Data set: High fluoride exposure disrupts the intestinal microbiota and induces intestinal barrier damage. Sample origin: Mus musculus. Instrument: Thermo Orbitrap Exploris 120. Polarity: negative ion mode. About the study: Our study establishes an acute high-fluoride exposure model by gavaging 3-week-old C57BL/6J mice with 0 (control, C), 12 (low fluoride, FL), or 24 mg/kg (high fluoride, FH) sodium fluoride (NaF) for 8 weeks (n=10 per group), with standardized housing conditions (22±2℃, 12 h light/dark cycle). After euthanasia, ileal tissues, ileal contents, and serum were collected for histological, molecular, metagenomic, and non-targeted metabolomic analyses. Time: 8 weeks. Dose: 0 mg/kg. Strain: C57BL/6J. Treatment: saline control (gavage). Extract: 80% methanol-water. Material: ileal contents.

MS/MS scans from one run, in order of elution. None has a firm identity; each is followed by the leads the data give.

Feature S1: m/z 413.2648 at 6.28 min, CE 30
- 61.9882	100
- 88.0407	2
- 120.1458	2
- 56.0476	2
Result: Ion formula probably C21H37N2O6-. Estimated probability 0.89.

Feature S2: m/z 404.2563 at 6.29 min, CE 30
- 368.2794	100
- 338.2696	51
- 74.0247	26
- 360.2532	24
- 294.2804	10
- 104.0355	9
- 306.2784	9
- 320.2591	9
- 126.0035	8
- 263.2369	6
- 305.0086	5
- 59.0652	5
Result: Tentatively the lipid FA 18:1 amide of serine (C21H39NO4, [M+Cl]-). Estimated probability 0.60.
Assigned peaks: 74.0247: C2H4NO2- | 104.0355: C3H6NO3- | 263.2369: C18H31O- | 294.2804: C19H36NO- | 320.2591: C20H34NO2- (loss of CH5ClO2) | 338.2696: C20H36NO3- (loss of CH3ClO) | 368.2794: C21H38NO4- (loss of HCl)

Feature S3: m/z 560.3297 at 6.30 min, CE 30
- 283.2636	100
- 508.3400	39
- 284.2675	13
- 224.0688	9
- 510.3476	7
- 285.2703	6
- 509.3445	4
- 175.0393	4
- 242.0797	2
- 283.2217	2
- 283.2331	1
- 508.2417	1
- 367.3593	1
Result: Tentatively the lipid LPC 18:0 (C26H54NO7P, [M+Cl]-). The selected precursor is its M+2 isotope peak. Estimated probability 0.66.
